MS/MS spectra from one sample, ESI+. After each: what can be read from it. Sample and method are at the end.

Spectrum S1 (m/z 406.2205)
389.2025 100
343.1905 96 C21H27O4+
389.1520 94
325.1806 83 C21H25O3+
371.1874 72
297.1491 63 C19H21O3+
361.1637 59 C20H25O6+
145.1013 57 C11H13+
329.1745 56 C20H25O4+
343.1537 53 C20H23O5+
-> Ion C22H32NO6+, likely [M+NH4]+ of C22H28O6; structure open. Confidence 0.92. Retention 427 s.

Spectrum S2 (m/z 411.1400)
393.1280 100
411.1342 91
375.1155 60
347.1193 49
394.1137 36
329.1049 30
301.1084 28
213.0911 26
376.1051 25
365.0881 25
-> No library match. No formula scored well. Precursor loses NH3 to 394.1137. Retention 135 s.

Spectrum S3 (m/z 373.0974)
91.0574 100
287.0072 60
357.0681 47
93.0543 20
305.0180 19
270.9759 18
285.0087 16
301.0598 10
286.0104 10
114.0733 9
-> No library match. No formula scored well. By mass alone: 93.0543 C3H9O3+. Retention 672 s.

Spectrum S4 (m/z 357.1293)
339.1193 100 C15H19N2O7+
357.1267 91 C15H21N2O8+ precursor
340.1000 58
321.1082 47 C15H17N2O6+
322.0930 44 C15H16NO7+
311.1231 33 C14H19N2O6+
203.0698 28 C12H11O3+
294.0970 28 C14H16NO6+
339.1574 26
276.0852 23
-> Ion formula probably C15H21N2O8+. Confidence 0.88. Retention 74 s.

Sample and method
Source given for the study: environmental samples
Acquired on: Q Exactive
Study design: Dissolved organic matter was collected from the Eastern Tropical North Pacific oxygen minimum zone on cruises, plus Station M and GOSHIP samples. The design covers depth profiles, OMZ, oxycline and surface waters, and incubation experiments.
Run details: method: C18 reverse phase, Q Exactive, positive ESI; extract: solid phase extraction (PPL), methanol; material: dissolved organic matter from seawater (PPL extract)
Dataset: Lab ETNP 2017 and 2018
